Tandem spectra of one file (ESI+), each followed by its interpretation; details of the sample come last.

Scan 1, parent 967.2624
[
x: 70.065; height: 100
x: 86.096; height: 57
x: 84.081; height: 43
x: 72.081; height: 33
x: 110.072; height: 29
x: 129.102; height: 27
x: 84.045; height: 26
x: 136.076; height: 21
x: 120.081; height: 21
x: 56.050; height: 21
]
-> Low-mass fragments fit 136.076 C8H10NO+, 129.102 C6H13N2O+, 120.081 C8H10N+, 86.096 C5H12N+, 84.081 C5H10N+, 84.045 C4H6NO+, 72.081 C4H10N+, 70.065 C4H8N+, 56.050 C3H6N+. Commonly read as 136.076 (tyrosine immonium), 120.081 (phenylalanine immonium), 86.096 (leucine or isoleucine immonium), though other structures fit. Observed at 5.6 min.

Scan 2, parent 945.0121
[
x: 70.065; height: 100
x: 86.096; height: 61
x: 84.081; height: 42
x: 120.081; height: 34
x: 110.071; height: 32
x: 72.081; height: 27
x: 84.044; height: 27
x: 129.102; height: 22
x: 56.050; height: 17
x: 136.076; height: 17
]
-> Low-mass fragments fit 136.076 C8H10NO+, 129.102 C6H13N2O+, 120.081 C8H10N+, 110.071 C5H8N3+, 86.096 C5H12N+, 84.081 C5H10N+, 84.044 C4H6NO+, 72.081 C4H10N+, 70.065 C4H8N+, 56.050 C3H6N+. Commonly read as 136.076 (tyrosine immonium), 120.081 (phenylalanine immonium), 110.071 (histidine immonium), though other structures fit. Observed at 5.6 min.

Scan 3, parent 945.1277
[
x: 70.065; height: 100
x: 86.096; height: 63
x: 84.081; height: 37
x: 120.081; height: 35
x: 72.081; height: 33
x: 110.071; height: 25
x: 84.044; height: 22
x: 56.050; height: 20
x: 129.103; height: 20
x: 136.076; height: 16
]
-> Low-mass fragments fit 136.076 C8H10NO+, 129.103 C6H13N2O+, 120.081 C8H10N+, 110.071 C5H8N3+, 86.096 C5H12N+, 84.081 C5H10N+, 84.044 C4H6NO+, 72.081 C4H10N+, 70.065 C4H8N+, 56.050 C3H6N+. Commonly read as 136.076 (tyrosine immonium), 120.081 (phenylalanine immonium), 110.071 (histidine immonium), though other structures fit. Observed at 5.7 min.

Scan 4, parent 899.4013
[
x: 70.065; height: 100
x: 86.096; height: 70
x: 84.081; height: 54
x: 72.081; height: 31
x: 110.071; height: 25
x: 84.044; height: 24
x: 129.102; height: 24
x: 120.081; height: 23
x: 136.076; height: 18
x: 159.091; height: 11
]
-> Low-mass fragments fit 159.091 C10H11N2+, 136.076 C8H10NO+, 129.102 C6H13N2O+, 120.081 C8H10N+, 110.071 C5H8N3+, 86.096 C5H12N+, 84.081 C5H10N+, 84.044 C4H6NO+, 72.081 C4H10N+, 70.065 C4H8N+. Commonly read as 136.076 (tyrosine immonium), 120.081 (phenylalanine immonium), 110.071 (histidine immonium), though other structures fit. Observed at 5.6 min.

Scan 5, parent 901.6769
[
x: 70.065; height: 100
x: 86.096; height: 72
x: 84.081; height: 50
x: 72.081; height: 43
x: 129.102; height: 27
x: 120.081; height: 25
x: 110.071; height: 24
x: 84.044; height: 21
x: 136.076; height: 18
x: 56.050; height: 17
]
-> Low-mass fragments fit 136.076 C8H10NO+, 129.102 C6H13N2O+, 120.081 C8H10N+, 110.071 C5H8N3+, 86.096 C5H12N+, 84.081 C5H10N+, 84.044 C4H6NO+, 72.081 C4H10N+, 70.065 C4H8N+, 56.050 C3H6N+. Commonly read as 136.076 (tyrosine immonium), 120.081 (phenylalanine immonium), 110.071 (histidine immonium), though other structures fit. Observed at 5.6 min.

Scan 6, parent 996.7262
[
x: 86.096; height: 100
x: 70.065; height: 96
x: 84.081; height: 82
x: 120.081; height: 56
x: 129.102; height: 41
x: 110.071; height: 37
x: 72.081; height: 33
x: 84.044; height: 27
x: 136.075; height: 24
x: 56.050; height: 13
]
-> Low-mass fragments fit 129.102 C6H13N2O+, 120.081 C8H10N+, 110.071 C5H8N3+, 86.096 C5H12N+, 84.081 C5H10N+, 84.044 C4H6NO+, 72.081 C4H10N+, 70.065 C4H8N+, 56.050 C3H6N+. Commonly read as 120.081 (phenylalanine immonium), 110.071 (histidine immonium), 86.096 (leucine or isoleucine immonium), though other structures fit. Observed at 5.6 min.

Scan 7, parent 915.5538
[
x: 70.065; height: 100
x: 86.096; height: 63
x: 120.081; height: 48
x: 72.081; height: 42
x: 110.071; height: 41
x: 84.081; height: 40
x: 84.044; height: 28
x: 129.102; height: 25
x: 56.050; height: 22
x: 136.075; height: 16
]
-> Low-mass fragments fit 136.075 C8H10NO+, 129.102 C6H13N2O+, 120.081 C8H10N+, 110.071 C5H8N3+, 86.096 C5H12N+, 84.081 C5H10N+, 84.044 C4H6NO+, 72.081 C4H10N+, 70.065 C4H8N+, 56.050 C3H6N+. Commonly read as 136.075 (tyrosine immonium), 120.081 (phenylalanine immonium), 110.071 (histidine immonium), though other structures fit. Observed at 5.5 min.

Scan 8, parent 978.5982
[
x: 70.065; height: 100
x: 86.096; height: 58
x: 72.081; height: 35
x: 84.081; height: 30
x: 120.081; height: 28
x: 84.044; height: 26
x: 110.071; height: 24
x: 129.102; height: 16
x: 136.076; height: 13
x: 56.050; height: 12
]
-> Low-mass fragments fit 136.076 C8H10NO+, 129.102 C6H13N2O+, 120.081 C8H10N+, 110.071 C5H8N3+, 86.096 C5H12N+, 84.081 C5H10N+, 84.044 C4H6NO+, 72.081 C4H10N+, 70.065 C4H8N+, 56.050 C3H6N+. Commonly read as 120.081 (phenylalanine immonium), 110.071 (histidine immonium), 86.096 (leucine or isoleucine immonium), though other structures fit. Observed at 5.6 min.

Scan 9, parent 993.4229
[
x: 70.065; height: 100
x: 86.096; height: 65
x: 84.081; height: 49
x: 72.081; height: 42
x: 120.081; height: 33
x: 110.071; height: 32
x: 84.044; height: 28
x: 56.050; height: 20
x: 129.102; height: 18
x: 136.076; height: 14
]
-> Low-mass fragments fit 136.076 C8H10NO+, 129.102 C6H13N2O+, 120.081 C8H10N+, 110.071 C5H8N3+, 86.096 C5H12N+, 84.081 C5H10N+, 84.044 C4H6NO+, 72.081 C4H10N+, 70.065 C4H8N+, 56.050 C3H6N+. Commonly read as 120.081 (phenylalanine immonium), 110.071 (histidine immonium), 86.096 (leucine or isoleucine immonium), though other structures fit. Observed at 5.6 min.

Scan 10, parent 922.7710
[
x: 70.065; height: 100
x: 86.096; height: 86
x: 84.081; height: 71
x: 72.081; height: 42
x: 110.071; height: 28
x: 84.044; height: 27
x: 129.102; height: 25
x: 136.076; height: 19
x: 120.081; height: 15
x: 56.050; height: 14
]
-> Low-mass fragments fit 136.076 C8H10NO+, 129.102 C6H13N2O+, 120.081 C8H10N+, 110.071 C5H8N3+, 86.096 C5H12N+, 84.081 C5H10N+, 84.044 C4H6NO+, 72.081 C4H10N+, 70.065 C4H8N+, 56.050 C3H6N+. Commonly read as 136.076 (tyrosine immonium), 120.081 (phenylalanine immonium), 110.071 (histidine immonium), though other structures fit. Observed at 5.6 min.

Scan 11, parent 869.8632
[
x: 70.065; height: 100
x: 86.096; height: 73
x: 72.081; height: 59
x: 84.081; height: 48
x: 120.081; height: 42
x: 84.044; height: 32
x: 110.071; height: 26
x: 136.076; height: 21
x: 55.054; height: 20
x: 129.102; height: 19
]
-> Low-mass fragments fit 136.076 C8H10NO+, 129.102 C6H13N2O+, 120.081 C8H10N+, 110.071 C5H8N3+, 86.096 C5H12N+, 84.081 C5H10N+, 84.044 C4H6NO+, 72.081 C4H10N+, 70.065 C4H8N+, 55.054 C4H7+. Commonly read as 136.076 (tyrosine immonium), 120.081 (phenylalanine immonium), 110.071 (histidine immonium), though other structures fit. Observed at 5.5 min.

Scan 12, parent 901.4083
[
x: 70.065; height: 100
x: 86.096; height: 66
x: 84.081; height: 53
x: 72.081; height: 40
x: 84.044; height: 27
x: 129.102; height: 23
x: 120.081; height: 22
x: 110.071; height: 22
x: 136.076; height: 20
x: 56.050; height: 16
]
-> Low-mass fragments fit 136.076 C8H10NO+, 129.102 C6H13N2O+, 120.081 C8H10N+, 110.071 C5H8N3+, 86.096 C5H12N+, 84.081 C5H10N+, 84.044 C4H6NO+, 72.081 C4H10N+, 70.065 C4H8N+, 56.050 C3H6N+. Commonly read as 136.076 (tyrosine immonium), 120.081 (phenylalanine immonium), 110.071 (histidine immonium), though other structures fit. Observed at 5.6 min.

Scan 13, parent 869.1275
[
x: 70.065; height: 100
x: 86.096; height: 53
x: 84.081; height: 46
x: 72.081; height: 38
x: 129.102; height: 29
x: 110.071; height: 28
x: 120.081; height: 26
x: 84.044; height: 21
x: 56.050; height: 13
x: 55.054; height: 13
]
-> Low-mass fragments fit 129.102 C6H13N2O+, 120.081 C8H10N+, 110.071 C5H8N3+, 86.096 C5H12N+, 84.081 C5H10N+, 84.044 C4H6NO+, 72.081 C4H10N+, 70.065 C4H8N+, 56.050 C3H6N+, 55.054 C4H7+. Commonly read as 120.081 (phenylalanine immonium), 110.071 (histidine immonium), 86.096 (leucine or isoleucine immonium), though other structures fit. Observed at 5.4 min.

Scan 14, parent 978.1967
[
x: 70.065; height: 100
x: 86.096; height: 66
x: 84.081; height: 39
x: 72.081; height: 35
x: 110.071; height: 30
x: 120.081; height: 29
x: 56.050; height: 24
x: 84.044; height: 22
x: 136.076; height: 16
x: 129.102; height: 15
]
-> Low-mass fragments fit 136.076 C8H10NO+, 129.102 C6H13N2O+, 120.081 C8H10N+, 110.071 C5H8N3+, 86.096 C5H12N+, 84.081 C5H10N+, 84.044 C4H6NO+, 72.081 C4H10N+, 70.065 C4H8N+, 56.050 C3H6N+. Commonly read as 136.076 (tyrosine immonium), 120.081 (phenylalanine immonium), 110.071 (histidine immonium), though other structures fit. Observed at 5.5 min.

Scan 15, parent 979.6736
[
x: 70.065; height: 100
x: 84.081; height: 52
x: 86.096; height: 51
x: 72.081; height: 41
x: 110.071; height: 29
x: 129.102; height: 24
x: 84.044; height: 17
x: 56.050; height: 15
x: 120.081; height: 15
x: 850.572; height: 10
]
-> Low-mass fragments fit 129.102 C6H13N2O+, 120.081 C8H10N+, 110.071 C5H8N3+, 86.096 C5H12N+, 84.081 C5H10N+, 84.044 C4H6NO+, 72.081 C4H10N+, 70.065 C4H8N+, 56.050 C3H6N+. Commonly read as 110.071 (histidine immonium), 86.096 (leucine or isoleucine immonium), 84.081 (lysine or pipecolate immonium), though other structures fit. Observed at 5.7 min.

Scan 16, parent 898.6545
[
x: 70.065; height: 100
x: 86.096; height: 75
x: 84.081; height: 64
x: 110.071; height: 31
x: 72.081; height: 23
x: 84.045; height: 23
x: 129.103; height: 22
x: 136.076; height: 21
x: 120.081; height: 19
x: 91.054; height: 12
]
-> Low-mass fragments fit 136.076 C8H10NO+, 129.103 C6H13N2O+, 120.081 C8H10N+, 110.071 C5H8N3+, 91.054 C7H7+, 86.096 C5H12N+, 84.081 C5H10N+, 84.045 C4H6NO+, 72.081 C4H10N+, 70.065 C4H8N+. Commonly read as 136.076 (tyrosine immonium), 120.081 (phenylalanine immonium), 110.071 (histidine immonium), though other structures fit. Observed at 5.6 min.

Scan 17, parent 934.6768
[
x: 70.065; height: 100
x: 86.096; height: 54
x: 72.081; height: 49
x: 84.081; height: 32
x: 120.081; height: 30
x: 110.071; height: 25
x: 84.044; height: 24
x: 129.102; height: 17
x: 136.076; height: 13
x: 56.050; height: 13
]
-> Low-mass fragments fit 136.076 C8H10NO+, 129.102 C6H13N2O+, 120.081 C8H10N+, 110.071 C5H8N3+, 86.096 C5H12N+, 84.081 C5H10N+, 84.044 C4H6NO+, 72.081 C4H10N+, 70.065 C4H8N+, 56.050 C3H6N+. Commonly read as 120.081 (phenylalanine immonium), 110.071 (histidine immonium), 86.096 (leucine or isoleucine immonium), though other structures fit. Observed at 5.4 min.

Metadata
Sample origin: Mus musculus
Mass spectrometer: Q Exactive
Preparation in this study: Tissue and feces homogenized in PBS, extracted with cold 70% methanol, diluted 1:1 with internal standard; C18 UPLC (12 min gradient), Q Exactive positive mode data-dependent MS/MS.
Genotype: wild type
Extract: 70% methanol
Material: kidney
Project: BAAT knockout mouse metabolome
Keywords: Mouse, bile acid, BAAT
